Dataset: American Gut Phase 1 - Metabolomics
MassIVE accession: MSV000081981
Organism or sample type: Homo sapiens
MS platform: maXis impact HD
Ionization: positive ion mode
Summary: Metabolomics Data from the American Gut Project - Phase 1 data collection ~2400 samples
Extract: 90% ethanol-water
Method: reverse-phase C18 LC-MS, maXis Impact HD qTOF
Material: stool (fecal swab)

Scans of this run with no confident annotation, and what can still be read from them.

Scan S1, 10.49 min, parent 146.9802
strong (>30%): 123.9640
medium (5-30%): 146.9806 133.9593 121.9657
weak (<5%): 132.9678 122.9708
Reads as inorganic or metal-containing ion. (p = 0.80)

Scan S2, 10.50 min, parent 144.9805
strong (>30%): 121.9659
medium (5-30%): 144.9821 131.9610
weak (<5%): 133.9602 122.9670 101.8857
Reads as inorganic or metal-containing ion. (p = 0.80)

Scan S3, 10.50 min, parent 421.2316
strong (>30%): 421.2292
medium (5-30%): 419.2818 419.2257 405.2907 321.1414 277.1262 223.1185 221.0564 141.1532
[M+Na]+ of C18H39O7P; best candidate, uncertain: Tri(butoxyethyl)phosphate, CCCCOCCOP(=O)(OCCOCCCC)OCCOCCCC.
